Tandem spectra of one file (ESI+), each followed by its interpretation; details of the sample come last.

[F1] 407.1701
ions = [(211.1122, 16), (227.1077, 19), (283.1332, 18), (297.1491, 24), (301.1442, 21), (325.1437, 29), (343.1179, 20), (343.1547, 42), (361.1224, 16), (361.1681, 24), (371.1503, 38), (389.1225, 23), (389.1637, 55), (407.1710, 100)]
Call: Likely formula C21H26O8 ([M+H]+, ion C21H27O8+). tR 4.9 min.
Peaks: 407.1710 C21H27O8+ (precursor) | 371.1503 C21H23O6+ (2 H2O lost) | 343.1547 C20H23O5+ (CH2O2 + H2O lost) | 343.1179 C19H19O6+ (C2H8O2 lost) | 325.1437 C20H21O4+ (CH6O4 lost) | 301.1442 C18H21O4+ (C3H6O4 lost) | 297.1491 C19H21O3+ (C2H6O5 lost) | 283.1332 C18H19O3+ (C3H8O5 lost) | 227.1077 C15H15O2+ (C6H12O6 lost) | 211.1122 C15H15O+ (C6H12O7 lost)

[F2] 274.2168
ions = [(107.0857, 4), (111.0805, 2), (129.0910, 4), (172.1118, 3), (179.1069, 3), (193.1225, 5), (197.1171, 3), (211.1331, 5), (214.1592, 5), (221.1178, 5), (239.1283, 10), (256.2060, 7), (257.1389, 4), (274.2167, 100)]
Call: Best ion formula, uncertain: C18H28NO+. This scan alone may not settle the call. tR 4.9 min.

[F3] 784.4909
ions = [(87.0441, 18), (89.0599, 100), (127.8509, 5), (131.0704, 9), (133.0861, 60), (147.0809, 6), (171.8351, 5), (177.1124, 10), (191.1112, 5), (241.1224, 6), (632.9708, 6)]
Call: [M+NH4]+ of C34H70O18, probably HO-PEG17-OH, OCCOCCOCCOCCOCCOCCOCCOCCOCCOCCOCCOCCOCCOCCOCCOCCOCCO. Likely class: Organooxygen compounds. tR 5.1 min.
Peaks: 241.1224 C16H17O2+ | 177.1124 C8H17O4+ | 147.0809 C10H11O+ | 133.0861 C6H13O3+ | 131.0704 C6H11O3+ | 89.0599 C4H9O2+ | 87.0441 C4H7O2+
Candidates for C34H70O18 [M+NH4]+, with the chance of each: HO-PEG17-OH, OCCOCCOCCOCCOCCOCCOCCOCCOCCOCCOCCOCCOCCOCCOCCOCCOCCO: 86% | none of these: 14%

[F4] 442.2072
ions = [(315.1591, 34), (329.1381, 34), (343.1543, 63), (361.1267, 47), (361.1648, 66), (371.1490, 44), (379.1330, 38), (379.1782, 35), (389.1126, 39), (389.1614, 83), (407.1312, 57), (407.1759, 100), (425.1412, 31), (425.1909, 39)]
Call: Likely formula C21H28O9 ([M+NH4]+, ion C21H32NO9+). tR 5.3 min.
Peaks: 371.1490 C21H23O6+ (H9NO3 lost) | 361.1648 C20H25O6+ (CH7NO3 lost) | 343.1543 C20H23O5+ (CH9NO4 lost) | 329.1381 C19H21O5+ (C2H11NO4 lost) | 315.1591 C19H23O4+ (C2H9NO5 lost)

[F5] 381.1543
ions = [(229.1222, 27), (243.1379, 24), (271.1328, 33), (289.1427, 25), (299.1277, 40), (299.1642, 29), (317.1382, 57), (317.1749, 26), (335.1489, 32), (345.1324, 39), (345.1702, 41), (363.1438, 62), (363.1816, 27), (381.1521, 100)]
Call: Mass differences fit H2O to 363.1438, 2 H2O to 345.1324, CH2O2 to 335.1489, CH2O2 + H2O to 317.1382. tR 5.3 min.

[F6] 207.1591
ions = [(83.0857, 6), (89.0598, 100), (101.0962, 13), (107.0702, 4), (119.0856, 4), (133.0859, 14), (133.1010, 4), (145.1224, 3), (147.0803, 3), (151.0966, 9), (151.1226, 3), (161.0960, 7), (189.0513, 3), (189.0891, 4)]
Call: Tentatively Triethylene glycol monobutyl ether, CCCCOCCOCCOCCO (C10H22O4, [M+H]+). Likely class: Organooxygen compounds. tR 5.3 min.
Peaks: 151.0966 C6H15O4+ (C4H8 lost) | 133.0859 C6H13O3+ (C4H10O lost) | 107.0702 C4H11O3+ (C6H12O lost) | 101.0962 C6H13O+ (C4H10O3 lost) | 89.0598 C4H9O2+ (C6H14O2 lost) | 83.0857 C6H11+ (C4H12O4 lost)
Candidates for C10H22O4 [M+H]+, with the chance of each: Triethylene glycol monobutyl ether, CCCCOCCOCCOCCO: 63% | none of these: 37%

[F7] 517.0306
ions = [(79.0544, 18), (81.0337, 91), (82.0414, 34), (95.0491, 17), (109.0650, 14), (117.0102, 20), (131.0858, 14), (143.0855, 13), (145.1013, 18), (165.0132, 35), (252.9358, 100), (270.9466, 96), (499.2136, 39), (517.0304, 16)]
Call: By mass alone: 145.1013 C11H13+, 143.0855 C11H11+, 131.0858 C10H11+, 109.0650 C7H9O+, 95.0491 C6H7O+, 81.0337 C5H5O+, 79.0544 C6H7+. tR 5.4 min.

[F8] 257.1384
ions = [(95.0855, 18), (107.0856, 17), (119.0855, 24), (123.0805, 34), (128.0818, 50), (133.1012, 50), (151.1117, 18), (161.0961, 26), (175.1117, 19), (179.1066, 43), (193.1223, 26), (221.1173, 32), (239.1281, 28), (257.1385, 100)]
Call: Likely formula C13H20O5 ([M+H]+, ion C13H21O5+). tR 5.4 min.
Peaks: 257.1385 C13H21O5+ (precursor) | 239.1281 C13H19O4+ (H2O lost) | 221.1173 C13H17O3+ (2 H2O lost) | 193.1223 C12H17O2+ (CH2O2 + H2O lost) | 179.1066 C11H15O2+ (C2H6O3 lost) | 175.1117 C12H15O+ (CH6O4 lost) | 161.0961 C11H13O+ (C2H8O4 lost) | 151.1117 C10H15O+ (C3H6O4 lost) | 133.1012 C10H13+ (C3H8O5 lost) | 119.0855 C9H11+ (C4H10O5 lost) | 107.0856 C8H11+ (C5H10O5 lost) | 95.0855 C7H11+ (C6H10O5 lost)

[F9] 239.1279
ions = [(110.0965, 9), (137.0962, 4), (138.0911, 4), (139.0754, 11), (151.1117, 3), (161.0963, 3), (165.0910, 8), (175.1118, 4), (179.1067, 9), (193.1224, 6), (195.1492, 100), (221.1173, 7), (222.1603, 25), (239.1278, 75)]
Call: Ion formula C13H19O4+; adduct and structure open. Some main peaks are unassigned, so the spectrum may be mixed. tR 5.6 min.

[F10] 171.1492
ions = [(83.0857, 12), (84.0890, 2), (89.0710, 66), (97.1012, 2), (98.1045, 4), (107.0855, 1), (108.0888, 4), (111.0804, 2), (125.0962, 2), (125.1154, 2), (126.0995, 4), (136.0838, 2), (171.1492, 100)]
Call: Likely formula C9H18N2O ([M+H]+, ion C9H19N2O+). tR 5.6 min.
Peaks: 171.1492 C9H19N2O+ (precursor) | 89.0710 C3H9N2O+ (C6H10 lost) | 83.0857 C6H11+ (C3H8N2O lost)
Candidates for C9H18N2O [M+H]+, with the chance of each: 2-amino-N-cyclohexylpropanamide, CC(N)C(=O)NC1CCCCC1: 8% | 2-(methylamino)-N-(1-methylcyclopentyl)acetamide, CNCC(=O)NC1(C)CCCC1: 4% | 1-Cyclohexyl-3-ethylurea, CCNC(=O)NC1CCCCC1: 4% | none of these: 84%

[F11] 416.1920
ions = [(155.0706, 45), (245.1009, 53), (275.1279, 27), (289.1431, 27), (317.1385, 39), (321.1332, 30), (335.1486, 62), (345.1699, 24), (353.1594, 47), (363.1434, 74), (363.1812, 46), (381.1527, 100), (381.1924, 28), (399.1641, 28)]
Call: Likely formula C19H26O9 ([M+NH4]+, ion C19H30NO9+). tR 5.6 min.
Peaks: 399.1641 C19H27O9+ (NH3 lost) | 363.1434 C19H23O7+ (2 H2O + NH3 lost) | 353.1594 C18H25O7+ (CH5NO2 lost) | 335.1486 C18H23O6+ (CH7NO3 lost) | 321.1332 C17H21O6+ (C2H9NO3 lost) | 317.1385 C18H21O5+ (CH9NO4 lost) | 289.1431 C17H21O4+ (C2H9NO5 lost) | 275.1279 C16H19O4+ (C3H11NO5 lost) | 155.0706 C8H11O3+

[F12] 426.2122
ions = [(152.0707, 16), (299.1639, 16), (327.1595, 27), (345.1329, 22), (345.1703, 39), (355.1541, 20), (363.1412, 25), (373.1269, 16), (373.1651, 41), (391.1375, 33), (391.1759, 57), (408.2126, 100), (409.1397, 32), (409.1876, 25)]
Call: Likely formula C21H28O8 ([M+NH4]+, ion C21H32NO8+). tR 5.7 min.
Peaks: 409.1876 C21H29O8+ (NH3 lost) | 391.1759 C21H27O7+ (H2O + NH3 lost) | 373.1651 C21H25O6+ (2 H2O + NH3 lost) | 355.1541 C21H23O5+ (H9NO3 lost) | 345.1703 C20H25O5+ (CH7NO3 lost) | 345.1329 C19H21O6+ (C2H11NO2 lost) | 327.1595 C20H23O4+ (CH9NO4 lost) | 299.1639 C19H23O3+ (C2H9NO5 lost) | 152.0707 C8H10NO2+

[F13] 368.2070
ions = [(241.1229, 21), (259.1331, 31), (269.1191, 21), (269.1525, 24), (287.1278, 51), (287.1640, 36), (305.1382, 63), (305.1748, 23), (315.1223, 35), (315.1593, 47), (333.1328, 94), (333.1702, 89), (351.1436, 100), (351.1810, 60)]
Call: Likely formula C19H26O6 ([M+NH4]+, ion C19H30NO6+). tR 5.9 min.
Peaks: 351.1810 C19H27O6+ (NH3 lost) | 333.1702 C19H25O5+ (H2O + NH3 lost) | 315.1593 C19H23O4+ (2 H2O + NH3 lost) | 305.1748 C18H25O4+ (CH5NO2 lost) | 305.1382 C17H21O5+ (C2H9NO lost) | 287.1640 C18H23O3+ (CH7NO3 lost) | 287.1278 C17H19O4+ (C2H11NO2 lost) | 259.1331 C16H19O3+ (C3H11NO3 lost) | 241.1229 C16H17O2+ (C3H13NO4 lost)

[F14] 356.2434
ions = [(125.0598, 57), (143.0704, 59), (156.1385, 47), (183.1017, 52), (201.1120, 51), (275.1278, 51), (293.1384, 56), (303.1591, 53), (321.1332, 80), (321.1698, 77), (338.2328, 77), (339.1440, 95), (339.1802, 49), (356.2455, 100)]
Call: Ion formula C19H34NO5+; adduct and structure open. tR 6.0 min.
Peaks: 356.2455 C19H34NO5+ (precursor) | 338.2328 C19H32NO4+ (H2O lost) | 201.1120 C10H17O4+ (C9H17NO lost) | 183.1017 C10H15O3+ (C9H19NO2 lost) | 156.1385 C9H18NO+ | 143.0704 C7H11O3+ | 125.0598 C7H9O2+

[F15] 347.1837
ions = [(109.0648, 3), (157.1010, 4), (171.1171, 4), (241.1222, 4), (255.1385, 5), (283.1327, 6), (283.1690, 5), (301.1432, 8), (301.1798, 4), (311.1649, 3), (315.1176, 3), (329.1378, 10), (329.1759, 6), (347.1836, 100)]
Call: Ion formula C20H27O5+; adduct and structure open. tR 6.1 min.
Peaks: 347.1836 C20H27O5+ (precursor) | 329.1759 C20H25O4+ (H2O lost) | 311.1649 C20H23O3+ (2 H2O lost) | 301.1798 C19H25O3+ (CH2O2 lost) | 301.1432 C18H21O4+ (C2H6O lost) | 283.1690 C19H23O2+ (CH2O2 + H2O lost) | 283.1327 C18H19O3+ (C2H8O2 lost) | 255.1385 C17H19O2+ (C3H8O3 lost) | 241.1222 C16H17O2+ (C4H10O3 lost) | 171.1171 C13H15+ (C7H12O5 lost) | 157.1010 C12H13+ (C8H14O5 lost) | 109.0648 C7H9O+

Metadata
Source given for the study: environmental samples
MS platform: Q Exactive
Extract: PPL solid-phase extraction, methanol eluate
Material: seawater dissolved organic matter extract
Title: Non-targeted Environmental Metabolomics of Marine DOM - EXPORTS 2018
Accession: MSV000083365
